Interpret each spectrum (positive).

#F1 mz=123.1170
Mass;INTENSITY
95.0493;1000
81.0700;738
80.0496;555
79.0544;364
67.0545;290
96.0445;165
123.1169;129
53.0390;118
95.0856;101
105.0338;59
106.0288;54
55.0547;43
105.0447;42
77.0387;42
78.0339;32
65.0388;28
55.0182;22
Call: Ion formula C9H15+; adduct and structure open. Elutes at 2 s.

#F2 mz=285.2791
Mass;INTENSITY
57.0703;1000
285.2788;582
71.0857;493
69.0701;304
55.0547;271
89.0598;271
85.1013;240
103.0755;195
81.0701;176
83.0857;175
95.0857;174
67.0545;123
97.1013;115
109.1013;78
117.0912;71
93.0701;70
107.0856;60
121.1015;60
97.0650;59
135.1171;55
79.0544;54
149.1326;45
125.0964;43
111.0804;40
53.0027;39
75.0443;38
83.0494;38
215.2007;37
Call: [M+H]+ of C18H36O2; a weak lead is stearic acid, CCCCCCCCCCCCCCCCCC(=O)O or something close to it. Likely class: Fatty Acyls. Elutes at 2 s.
Peaks: m/z 55.0547 C4H7+ | m/z 57.0703 C4H9+ | m/z 67.0545 C5H7+ | m/z 69.0701 C5H9+ | m/z 71.0857 C5H11+ | m/z 79.0544 C6H7+ | m/z 81.0701 C6H9+ | m/z 83.0857 C6H11+ | m/z 85.1013 C6H13+ | m/z 93.0701 C7H9+ | m/z 95.0857 C7H11+ | m/z 97.0650 C6H9O+ | m/z 97.1013 C7H13+ | m/z 103.0755 C5H11O2+ | m/z 107.0856 C8H11+ | m/z 109.1013 C8H13+ | m/z 117.0912 C6H13O2+ | m/z 121.1015 C9H13+ | m/z 125.0964 C8H13O+ | m/z 135.1171 C10H15+ | m/z 149.1326 C11H17+ | m/z 285.2788 C18H37O2+ (precursor)
Structure candidates for C18H36O2 [M+H]+, most likely first: stearic acid, CCCCCCCCCCCCCCCCCC(=O)O, p=0.51 | ethyl hexadecanoate, CCCCCCCCCCCCCCCC(=O)OCC, p=0.06 | none of these, p=0.43

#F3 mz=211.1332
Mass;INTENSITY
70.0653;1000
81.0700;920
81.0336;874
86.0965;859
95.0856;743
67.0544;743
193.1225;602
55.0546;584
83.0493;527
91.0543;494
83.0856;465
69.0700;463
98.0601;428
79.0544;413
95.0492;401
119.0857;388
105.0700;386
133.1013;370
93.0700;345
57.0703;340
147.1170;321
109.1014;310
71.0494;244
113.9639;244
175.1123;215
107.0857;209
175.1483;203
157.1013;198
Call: Mass differences fit H2O to 193.1225, 2 H2O to 175.1123, 3 H2O to 157.1013, CH2O2 + H2O to 147.1170. Fragments with one fitting formula: 147.1170 C11H15+, 133.1013 C10H13+, 119.0857 C9H11+, 109.1014 C8H13+, 107.0857 C8H11+, 105.0700 C8H9+, 95.0856 C7H11+, 95.0492 C6H7O+, 93.0700 C7H9+, 91.0543 C7H7+, 86.0965 C5H12N+, 83.0856 C6H11+, 83.0493 C5H7O+, 81.0700 C6H9+, 81.0336 C5H5O+, 79.0544 C6H7+, 71.0494 C4H7O+, 69.0700 C5H9+, 67.0544 C5H7+, 57.0703 C4H9+, 55.0546 C4H7+. Possible markers: 91.0543 (benzyl or tropylium), 86.0965 (leucine or isoleucine immonium). Elutes at 4 s.

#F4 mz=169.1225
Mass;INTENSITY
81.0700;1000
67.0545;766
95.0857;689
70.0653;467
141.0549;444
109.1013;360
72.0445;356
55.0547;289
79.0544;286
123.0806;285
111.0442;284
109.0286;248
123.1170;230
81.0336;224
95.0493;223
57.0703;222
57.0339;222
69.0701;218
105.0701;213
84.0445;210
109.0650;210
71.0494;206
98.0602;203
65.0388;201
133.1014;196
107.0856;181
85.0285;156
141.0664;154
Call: Mass differences fit 2 H2O to 133.1014, CH2O2 to 123.1170, C2H6O to 123.0806, C2H4O2 to 109.1013. Fragments with one fitting formula: 123.1170 C9H15+, 123.0806 C8H11O+, 111.0442 C6H7O2+, 109.1013 C8H13+, 109.0650 C7H9O+, 107.0856 C8H11+, 98.0602 C5H8NO+, 95.0857 C7H11+, 95.0493 C6H7O+, 85.0285 C4H5O2+, 81.0700 C6H9+, 81.0336 C5H5O+, 79.0544 C6H7+, 71.0494 C4H7O+, 69.0701 C5H9+, 67.0545 C5H7+, 65.0388 C5H5+, 57.0703 C4H9+, 57.0339 C3H5O+, 55.0547 C4H7+. Elutes at 4 s.

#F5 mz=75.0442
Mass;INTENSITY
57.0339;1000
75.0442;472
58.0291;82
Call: C3H7O2+; most likely C3H6O2 as [M+H]+. No structure assigned. Elutes at 5 s.
Peaks: m/z 57.0339 C3H5O+ (loss of H2O) | m/z 75.0442 C3H7O2+ (precursor)
Structure candidates, most likely first: propionate, CCC(=O)O as [M+H]+, p=0.10 | Reuterin, O=CCCO as [M+H]+, p=0.10 | Hydroxyacetone, CC(=O)CO as [M+H]+, p=0.10 | Glycerol, OCC(O)CO as [M+H-H2O]+, p=0.05 | none of these, p=0.65

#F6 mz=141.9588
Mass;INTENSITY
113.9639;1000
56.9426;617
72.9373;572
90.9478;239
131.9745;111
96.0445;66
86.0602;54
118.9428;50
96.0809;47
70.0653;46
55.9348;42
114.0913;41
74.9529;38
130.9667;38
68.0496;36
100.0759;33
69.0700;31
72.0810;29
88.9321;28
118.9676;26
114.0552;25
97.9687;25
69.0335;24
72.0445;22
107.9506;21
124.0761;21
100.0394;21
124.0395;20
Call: Likely inorganic or metal-containing ion. Elutes at 5 s.

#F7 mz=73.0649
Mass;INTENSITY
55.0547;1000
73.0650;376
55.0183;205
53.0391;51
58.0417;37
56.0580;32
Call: C4H9O+; most likely C4H8O as [M+H]+. No structure assigned. Likely class: Organooxygen compounds. Elutes at 6 s.
Peaks: m/z 55.0547 C4H7+ (loss of H2O) | m/z 73.0650 C4H9O+ (precursor)
Structure candidates for C4H8O [M+H]+, most likely first: Butanone, CCC(C)=O, p=0.47 | 2-methylpropanal, CC(C)C=O, p=0.11 | none of these, p=0.42

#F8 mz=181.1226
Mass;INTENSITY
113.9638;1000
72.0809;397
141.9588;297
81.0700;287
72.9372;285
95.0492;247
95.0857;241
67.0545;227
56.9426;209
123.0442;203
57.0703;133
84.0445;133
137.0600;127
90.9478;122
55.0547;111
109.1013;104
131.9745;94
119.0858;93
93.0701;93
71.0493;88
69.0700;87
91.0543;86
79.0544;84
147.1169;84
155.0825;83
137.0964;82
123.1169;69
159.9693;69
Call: Ion formula probably C11H17O2+. Much of the strong signal is not assigned to this ion. Elutes at 7 s.

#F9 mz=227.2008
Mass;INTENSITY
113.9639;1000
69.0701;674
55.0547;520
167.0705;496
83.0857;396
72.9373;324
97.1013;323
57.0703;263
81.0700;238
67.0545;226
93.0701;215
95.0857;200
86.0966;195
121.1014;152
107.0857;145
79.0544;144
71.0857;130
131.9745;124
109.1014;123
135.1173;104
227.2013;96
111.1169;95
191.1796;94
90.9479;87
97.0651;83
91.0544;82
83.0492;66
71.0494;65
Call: Fragments with one fitting formula: 111.1169 C8H15+, 109.1014 C8H13+, 97.1013 C7H13+, 97.0651 C6H9O+, 95.0857 C7H11+, 83.0857 C6H11+, 83.0492 C5H7O+, 81.0700 C6H9+, 71.0857 C5H11+, 71.0494 C4H7O+, 69.0701 C5H9+, 67.0545 C5H7+, 57.0703 C4H9+, 55.0547 C4H7+. Elutes at 7 s.

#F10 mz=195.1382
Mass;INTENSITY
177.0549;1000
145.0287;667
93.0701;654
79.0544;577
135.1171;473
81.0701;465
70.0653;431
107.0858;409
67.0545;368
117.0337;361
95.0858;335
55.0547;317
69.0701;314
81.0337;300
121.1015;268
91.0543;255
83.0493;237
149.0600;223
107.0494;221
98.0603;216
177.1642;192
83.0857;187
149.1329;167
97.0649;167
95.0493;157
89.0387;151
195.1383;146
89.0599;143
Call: Mass differences fit CH2O2 to 149.1329, C2H4O2 to 135.1171. Fragments with one fitting formula: 149.1329 C11H17+, 135.1171 C10H15+, 121.1015 C9H13+, 107.0858 C8H11+, 107.0494 C7H7O+, 97.0649 C6H9O+, 95.0858 C7H11+, 95.0493 C6H7O+, 93.0701 C7H9+, 91.0543 C7H7+, 89.0599 C4H9O2+, 83.0857 C6H11+, 83.0493 C5H7O+, 81.0701 C6H9+, 81.0337 C5H5O+, 79.0544 C6H7+, 69.0701 C5H9+, 67.0545 C5H7+, 55.0547 C4H7+. Possible markers: 91.0543 (benzyl or tropylium). Elutes at 8 s.

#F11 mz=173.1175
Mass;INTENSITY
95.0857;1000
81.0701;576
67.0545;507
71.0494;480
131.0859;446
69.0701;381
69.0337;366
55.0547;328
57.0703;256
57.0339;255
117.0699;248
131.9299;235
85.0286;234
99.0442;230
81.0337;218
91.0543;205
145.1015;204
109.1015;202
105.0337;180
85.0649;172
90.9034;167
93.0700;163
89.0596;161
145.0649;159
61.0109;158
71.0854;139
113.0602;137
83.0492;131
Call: Mass differences fit CH2O2 + H2O to 109.1015. Fragments with one fitting formula: 113.0602 C6H9O2+, 109.1015 C8H13+, 99.0442 C5H7O2+, 95.0857 C7H11+, 89.0596 C4H9O2+, 85.0649 C5H9O+, 85.0286 C4H5O2+, 83.0492 C5H7O+, 81.0701 C6H9+, 71.0854 C5H11+, 71.0494 C4H7O+, 69.0701 C5H9+, 69.0337 C4H5O+, 67.0545 C5H7+, 57.0703 C4H9+, 57.0339 C3H5O+, 55.0547 C4H7+. Possible markers: 89.0596 (polyethylene glycol unit). Elutes at 9 s.

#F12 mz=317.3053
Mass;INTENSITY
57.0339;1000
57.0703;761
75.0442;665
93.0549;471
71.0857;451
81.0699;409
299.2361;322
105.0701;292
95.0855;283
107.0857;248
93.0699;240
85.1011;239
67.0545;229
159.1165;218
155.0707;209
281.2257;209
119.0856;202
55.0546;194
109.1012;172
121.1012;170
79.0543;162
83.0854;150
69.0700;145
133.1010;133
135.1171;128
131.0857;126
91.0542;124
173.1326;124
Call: Likely the lipid MG O-16:0 (C19H40O3, [M+H]+). Elutes at 9 s.
Peaks: m/z 55.0546 C4H7+ | m/z 57.0339 C3H5O+ | m/z 57.0703 C4H9+ | m/z 67.0545 C5H7+ | m/z 69.0700 C5H9+ | m/z 71.0857 C5H11+ | m/z 75.0442 C3H7O2+ | m/z 79.0543 C6H7+ | m/z 81.0699 C6H9+ | m/z 83.0854 C6H11+ | m/z 85.1011 C6H13+ | m/z 93.0549 C3H9O3+ | m/z 93.0699 C7H9+ | m/z 95.0855 C7H11+ | m/z 107.0857 C8H11+ | m/z 109.1012 C8H13+ | m/z 121.1012 C9H13+ | m/z 135.1171 C10H15+

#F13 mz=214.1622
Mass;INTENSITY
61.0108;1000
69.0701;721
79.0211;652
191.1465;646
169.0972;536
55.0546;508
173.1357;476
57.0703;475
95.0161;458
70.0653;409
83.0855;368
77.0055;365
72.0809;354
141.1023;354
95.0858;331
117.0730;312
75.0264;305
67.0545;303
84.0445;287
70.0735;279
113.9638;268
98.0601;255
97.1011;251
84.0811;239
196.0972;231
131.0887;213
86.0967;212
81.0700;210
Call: Ion formula probably C12H24NS+. This spectrum alone may not be enough to confirm it. Elutes at 9 s.
Peaks: m/z 55.0546 C4H7+ | m/z 57.0703 C4H9+ | m/z 61.0108 C2H5S+ | m/z 67.0545 C5H7+ | m/z 69.0701 C5H9+ | m/z 70.0653 C4H8N+ | m/z 72.0809 C4H10N+ | m/z 75.0264 C3H7S+ | m/z 81.0700 C6H9+ | m/z 83.0855 C6H11+ | m/z 84.0811 C5H10N+ | m/z 86.0967 C5H12N+ | m/z 95.0858 C7H11+ | m/z 97.1011 C7H13+ | m/z 117.0730 C6H13S+ (loss of C6H11N) | m/z 131.0887 C7H15S+ (loss of C5H9N) | m/z 173.1357 C10H21S+ (loss of C2H3N)

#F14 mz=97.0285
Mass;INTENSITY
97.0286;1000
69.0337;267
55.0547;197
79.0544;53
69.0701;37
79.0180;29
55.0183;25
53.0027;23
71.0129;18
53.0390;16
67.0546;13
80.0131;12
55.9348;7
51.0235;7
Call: C5H5O2+; most likely C5H4O2 as [M+H]+. No structure assigned. Elutes at 10 s.
Peaks: m/z 53.0027 C3HO+ (loss of C2H4O) | m/z 53.0390 C4H5+ (loss of CO2) | m/z 55.0183 C3H3O+ (loss of C2H2O) | m/z 69.0337 C4H5O+ (loss of CO) | m/z 71.0129 C3H3O2+ (loss of C2H2) | m/z 79.0180 C5H3O+ (loss of H2O) | m/z 97.0286 C5H5O2+ (precursor)
Structure candidates for C5H4O2 [M+H]+, most likely first: 4-Pyrone, O=c1ccocc1, p=0.15 | 4-Cyclopentene-1,3-dione, O=C1C=CC(=O)C1, p=0.04 | 2-Pyrone, O=c1cccco1, p=0.04 | C#CC(=O)C=CO (in silico), p=0.03 | none of these, p=0.74

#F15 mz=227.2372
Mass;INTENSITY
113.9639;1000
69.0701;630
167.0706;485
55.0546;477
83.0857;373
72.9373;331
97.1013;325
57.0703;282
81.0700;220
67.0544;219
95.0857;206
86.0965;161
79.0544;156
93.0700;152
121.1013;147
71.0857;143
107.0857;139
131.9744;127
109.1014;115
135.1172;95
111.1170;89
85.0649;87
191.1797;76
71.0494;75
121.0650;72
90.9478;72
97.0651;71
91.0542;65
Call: Fragments with one fitting formula: 111.1170 C8H15+, 97.1013 C7H13+, 85.0649 C5H9O+, 83.0857 C6H11+, 71.0857 C5H11+, 71.0494 C4H7O+, 69.0701 C5H9+, 57.0703 C4H9+, 55.0546 C4H7+. Elutes at 10 s.

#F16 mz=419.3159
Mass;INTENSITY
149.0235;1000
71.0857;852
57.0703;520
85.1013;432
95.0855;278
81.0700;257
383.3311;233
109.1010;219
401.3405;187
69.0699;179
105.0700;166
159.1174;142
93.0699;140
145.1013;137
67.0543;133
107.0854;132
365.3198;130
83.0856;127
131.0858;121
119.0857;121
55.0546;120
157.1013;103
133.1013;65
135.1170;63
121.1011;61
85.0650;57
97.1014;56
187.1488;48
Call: [M+H]+ of C26H42O4; a weak lead is Diisononyl phthalate, CC(C)CCCCCCOC(=O)c1ccccc1C(=O)OCCCCCCC(C)C or something close to it. Likely class: Benzene and substituted derivatives. Elutes at 10 s.
Peaks: m/z 55.0546 C4H7+ | m/z 57.0703 C4H9+ | m/z 67.0543 C5H7+ | m/z 69.0699 C5H9+ | m/z 71.0857 C5H11+ | m/z 81.0700 C6H9+ | m/z 83.0856 C6H11+ | m/z 85.0650 C5H9O+ | m/z 85.1013 C6H13+ | m/z 93.0699 C7H9+ | m/z 95.0855 C7H11+ | m/z 97.1014 C7H13+ | m/z 105.0700 C8H9+ | m/z 107.0854 C8H11+ | m/z 109.1010 C8H13+ | m/z 119.0857 C9H11+ | m/z 121.1011 C9H13+ | m/z 131.0858 C10H11+ | m/z 133.1013 C10H13+ | m/z 135.1170 C10H15+ | m/z 145.1013 C11H13+ | m/z 149.0235 C8H5O3+ | m/z 157.1013 C12H13+ | m/z 159.1174 C12H15+ | m/z 187.1488 C14H19+
Structure candidates for C26H42O4 [M+H]+, most likely first: Diisononyl phthalate, CC(C)CCCCCCOC(=O)c1ccccc1C(=O)OCCCCCCC(C)C, p=0.60 | Bis(3,5,5-trimethylhexyl) phthalate, CC(CCOC(=O)c1ccccc1C(=O)OCCC(C)CC(C)(C)C)CC(C)(C)C, p=0.04 | none of these, p=0.36

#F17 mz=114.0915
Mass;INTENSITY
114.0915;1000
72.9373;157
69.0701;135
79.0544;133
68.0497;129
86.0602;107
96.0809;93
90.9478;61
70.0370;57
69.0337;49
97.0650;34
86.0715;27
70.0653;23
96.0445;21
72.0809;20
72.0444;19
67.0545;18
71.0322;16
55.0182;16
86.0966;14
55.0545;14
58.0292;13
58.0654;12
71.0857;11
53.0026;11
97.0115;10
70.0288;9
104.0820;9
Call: [M+H]+ of C6H11NO; best candidate, uncertain: Caprolactam, OC1=NCCCCC1. Elutes at 10 s.
Peaks: m/z 53.0026 C3HO+ (loss of C3H11N) | m/z 55.0182 C3H3O+ (loss of C3H9N) | m/z 55.0545 C4H7+ (loss of C2H5NO) | m/z 58.0292 C2H4NO+ (loss of C4H8) | m/z 58.0654 C3H8N+ (loss of C3H4O) | m/z 67.0545 C5H7+ (loss of CH5NO) | m/z 68.0497 C4H6N+ (loss of C2H6O) | m/z 69.0337 C4H5O+ (loss of C2H7N) | m/z 69.0701 C5H9+ (loss of CH3NO) | m/z 70.0288 C3H4NO+ (loss of C3H8) | m/z 70.0653 C4H8N+ (loss of C2H4O) | m/z 71.0857 C5H11+ (loss of HNCO) | m/z 72.0444 C3H6NO+ (loss of C3H6) | m/z 72.0809 C4H10N+ (loss of C2H2O) | m/z 79.0544 C6H7+ (loss of H2O + NH3) | m/z 86.0602 C4H8NO+ (loss of C2H4) | m/z 86.0966 C5H12N+ (loss of CO) | m/z 96.0809 C6H10N+ (loss of H2O) | m/z 97.0650 C6H9O+ (loss of NH3) | m/z 114.0915 C6H12NO+ (precursor)
Structure candidates, most likely first: Caprolactam, OC1=NCCCCC1 as [M+H]+, p=0.68 | Aminocaproic acid, NCCCCCC(=O)O as [M+H-H2O]+, p=0.04 | none of these, p=0.28

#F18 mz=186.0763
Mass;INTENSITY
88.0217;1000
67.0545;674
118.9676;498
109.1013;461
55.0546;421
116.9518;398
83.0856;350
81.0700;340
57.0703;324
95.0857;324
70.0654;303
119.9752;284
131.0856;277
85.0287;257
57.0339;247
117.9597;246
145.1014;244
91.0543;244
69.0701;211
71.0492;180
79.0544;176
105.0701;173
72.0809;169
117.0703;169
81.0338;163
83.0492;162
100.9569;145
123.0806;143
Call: Ion formula probably C8H12NO4+. Elutes at 11 s.
Peaks: m/z 55.0546 C4H7+ | m/z 57.0339 C3H5O+ | m/z 57.0703 C4H9+ | m/z 67.0545 C5H7+ | m/z 69.0701 C5H9+ | m/z 70.0654 C4H8N+ | m/z 71.0492 C4H7O+ | m/z 72.0809 C4H10N+ | m/z 79.0544 C6H7+ | m/z 81.0338 C5H5O+ | m/z 81.0700 C6H9+ | m/z 83.0492 C5H7O+ | m/z 83.0856 C6H11+ | m/z 85.0287 C4H5O2+ | m/z 91.0543 C7H7+ (loss of CH5NO4) | m/z 95.0857 C7H11+ (loss of CHNO4)

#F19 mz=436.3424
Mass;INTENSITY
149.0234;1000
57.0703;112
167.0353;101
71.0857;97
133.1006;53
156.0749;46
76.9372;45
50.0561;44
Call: C26H46NO4+; most likely C26H42O4 as [M+NH4]+. No structure assigned. Likely class: Benzene and substituted derivatives. Elutes at 11 s.
Peaks: m/z 57.0703 C4H9+ | m/z 71.0857 C5H11+ | m/z 133.1006 C10H13+ | m/z 149.0234 C8H5O3+
Structure candidates for C26H42O4 [M+NH4]+, most likely first: Dinonyl phthalate, CCCCCCCCCOC(=O)c1ccccc1C(=O)OCCCCCCCCC, p=0.11 | Octyl decyl phthalate, CCCCCCCCCCOC(=O)c1ccccc1C(=O)OCCCCCCCC, p=0.05 | 1-O-heptyl 2-O-undecyl benzene-1,2-dicarboxylate, CCCCCCCCCCCOC(=O)c1ccccc1C(=O)OCCCCCCC, p=0.04 | bis(2-ethylheptyl) benzene-1,2-dicarboxylate, CCCCCC(CC)COC(=O)c1ccccc1C(=O)OCC(CC)CCCCC, p=0.03 | none of these, p=0.77

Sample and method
Organism: Mus musculus
Instrument: Q Exactive
Treatment: uninfected control
Material: large intestine tissue
Method: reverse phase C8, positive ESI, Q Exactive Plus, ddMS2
Health: healthy
Setting: 5 cm from anus
Time: 12 days post infection
Title: Mice GIMap Large-Intestine Positive
MassIVE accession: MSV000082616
